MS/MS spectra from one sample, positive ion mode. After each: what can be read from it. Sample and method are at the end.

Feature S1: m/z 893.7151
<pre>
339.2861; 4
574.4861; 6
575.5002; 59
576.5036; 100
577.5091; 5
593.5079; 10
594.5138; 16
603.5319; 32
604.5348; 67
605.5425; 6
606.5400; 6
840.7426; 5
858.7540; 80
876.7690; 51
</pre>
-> The ion is C55H98NaO7+. Another ion of the same compound would help confirm this. tR 555 s.

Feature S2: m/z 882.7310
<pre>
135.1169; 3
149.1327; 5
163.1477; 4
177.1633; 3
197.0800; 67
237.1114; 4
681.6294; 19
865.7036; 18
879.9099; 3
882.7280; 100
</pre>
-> Mass differences fit NH3 to 865.7036. Ion C59H96NO4+, likely [M+NH4]+ of C59H92O4; structure open. tR 574 s.
Ranked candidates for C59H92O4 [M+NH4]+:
Ubiquinol, COc1c(O)c(C)c(CC=C(C)CCC=C(C)CCC=C(C)CCC=C(C)CCC=C(C)CCC=C(C)CCC=C(C)CCC=C(C)CCC=C(C)CCC=C(C)C)c(O)c1OC 0.45
COc1c(O)c(C)c2c(c1OC)OC(C)(CCC=C(C)CCC=C(C)CCC=C(C)CCC=C(C)CCC=C(C)CCC=C(C)CCC=C(C)CCC=C(C)CCC=C(C)C)CC2 0.12
none of these 0.43

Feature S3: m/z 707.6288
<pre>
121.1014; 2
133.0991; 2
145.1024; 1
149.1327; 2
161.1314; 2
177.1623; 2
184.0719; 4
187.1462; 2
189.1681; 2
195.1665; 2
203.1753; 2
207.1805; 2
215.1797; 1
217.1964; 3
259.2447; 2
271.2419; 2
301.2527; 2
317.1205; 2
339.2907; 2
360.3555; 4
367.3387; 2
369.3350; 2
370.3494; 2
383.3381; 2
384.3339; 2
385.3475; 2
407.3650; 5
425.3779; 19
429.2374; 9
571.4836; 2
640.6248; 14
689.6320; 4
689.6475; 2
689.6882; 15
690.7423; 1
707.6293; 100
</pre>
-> Tentative composition C48H83O3+. A better scan would help confirm this. tR 554 s.

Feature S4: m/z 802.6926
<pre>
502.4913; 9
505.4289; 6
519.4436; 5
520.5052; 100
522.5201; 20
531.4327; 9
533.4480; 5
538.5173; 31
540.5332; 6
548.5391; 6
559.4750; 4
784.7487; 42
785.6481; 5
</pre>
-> Tentative composition C50H92NO6+. tR 572 s.

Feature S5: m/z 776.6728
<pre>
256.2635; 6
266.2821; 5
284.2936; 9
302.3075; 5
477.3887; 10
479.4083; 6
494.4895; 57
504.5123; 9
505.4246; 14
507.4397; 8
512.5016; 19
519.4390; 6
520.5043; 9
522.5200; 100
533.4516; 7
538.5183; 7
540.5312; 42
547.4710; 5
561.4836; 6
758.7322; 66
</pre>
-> The ion is C48H90NO6+. A better scan would help confirm this. tR 569 s.

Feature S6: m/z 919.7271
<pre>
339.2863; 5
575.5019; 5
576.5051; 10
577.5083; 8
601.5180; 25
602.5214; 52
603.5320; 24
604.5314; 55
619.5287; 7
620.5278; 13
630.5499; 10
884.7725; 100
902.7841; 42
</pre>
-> Tentative composition C57H100NaO7+. Another ion of the same compound would help confirm this. tR 560 s.

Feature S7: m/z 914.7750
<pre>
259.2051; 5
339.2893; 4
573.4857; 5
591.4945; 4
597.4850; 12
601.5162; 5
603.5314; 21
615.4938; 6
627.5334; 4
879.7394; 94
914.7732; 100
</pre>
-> Mass differences fit H2O + NH3 to 879.7394. tR 558 s.

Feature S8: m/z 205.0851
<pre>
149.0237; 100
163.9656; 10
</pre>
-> Mass differences fit C4H8 to 149.0237. [M+H-H2O]+ of C12H14O4; probably Monobutyl phthalate, CCCCOC(=O)c1ccccc1C(=O)O or a near isomer. Likely class: Benzene and substituted derivatives. tR 548 s.
Ranked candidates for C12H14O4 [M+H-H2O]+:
Monobutyl phthalate, CCCCOC(=O)c1ccccc1C(=O)O 0.39
none of these 0.61

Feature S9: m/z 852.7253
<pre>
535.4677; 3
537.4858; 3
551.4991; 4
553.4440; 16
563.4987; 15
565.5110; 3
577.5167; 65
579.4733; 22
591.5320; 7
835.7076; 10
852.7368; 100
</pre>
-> Tentative composition C51H98NO8+. tR 567 s.

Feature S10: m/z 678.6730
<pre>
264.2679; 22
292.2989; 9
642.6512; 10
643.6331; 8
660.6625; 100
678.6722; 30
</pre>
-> Mass differences fit H2O to 660.6625, 2 H2O to 642.6512. Tentatively the lipid Cer 44:1;O2 (C44H87NO3, [M+H]+). tR 559 s.

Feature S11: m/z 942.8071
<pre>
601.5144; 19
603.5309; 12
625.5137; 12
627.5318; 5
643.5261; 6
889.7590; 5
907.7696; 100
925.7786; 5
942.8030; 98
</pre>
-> Mass differences fit H2O + NH3 to 907.7696. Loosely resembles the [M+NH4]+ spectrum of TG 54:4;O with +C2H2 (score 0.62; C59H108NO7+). tR 566 s.

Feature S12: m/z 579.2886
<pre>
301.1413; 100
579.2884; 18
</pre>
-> Tentative composition C32H44NaO8+. A better scan would help confirm this. tR 550 s.

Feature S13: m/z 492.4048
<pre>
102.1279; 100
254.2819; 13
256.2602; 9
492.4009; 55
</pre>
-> Fragments with one fitting formula: 102.1279 C6H16N+. Candidate ion formulas, none certain: C30H54NO4+, score 0.12. tR 554 s.

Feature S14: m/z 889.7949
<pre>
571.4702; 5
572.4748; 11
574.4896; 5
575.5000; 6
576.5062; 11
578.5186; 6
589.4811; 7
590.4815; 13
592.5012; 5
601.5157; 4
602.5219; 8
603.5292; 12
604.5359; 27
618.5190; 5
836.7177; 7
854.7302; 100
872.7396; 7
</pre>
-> Tentative composition C55H105N2O6+. Another ion of the same compound would help confirm this. tR 553 s.

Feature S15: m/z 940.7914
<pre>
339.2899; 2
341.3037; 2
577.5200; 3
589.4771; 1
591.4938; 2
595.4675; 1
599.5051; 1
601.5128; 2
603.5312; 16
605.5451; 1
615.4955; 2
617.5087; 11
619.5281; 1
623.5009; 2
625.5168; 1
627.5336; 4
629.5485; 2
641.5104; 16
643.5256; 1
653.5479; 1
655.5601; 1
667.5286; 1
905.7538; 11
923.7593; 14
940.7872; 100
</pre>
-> Mass differences fit H2O + NH3 to 905.7538. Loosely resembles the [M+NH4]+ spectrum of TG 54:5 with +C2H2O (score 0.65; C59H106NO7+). tR 575 s.

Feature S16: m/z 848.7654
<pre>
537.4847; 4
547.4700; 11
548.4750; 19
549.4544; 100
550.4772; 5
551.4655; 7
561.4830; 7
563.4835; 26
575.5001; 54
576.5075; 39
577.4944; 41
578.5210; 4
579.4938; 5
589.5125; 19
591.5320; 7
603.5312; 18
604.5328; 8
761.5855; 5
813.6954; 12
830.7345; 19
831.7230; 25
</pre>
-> Tentative composition C53H102NO6+. tR 552 s.

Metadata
Organism or sample type: Homo sapiens
Treatment: oleic acid 200 uM
Strain: HuH-7 Lok
Method: positive mode QTOF lipidomics
Material: cultured hepatoma cells
Genotype: PPP1R3B knockdown (shRNA 2640)
Time: 24 h
Medium: delipidated serum DMEM
Project: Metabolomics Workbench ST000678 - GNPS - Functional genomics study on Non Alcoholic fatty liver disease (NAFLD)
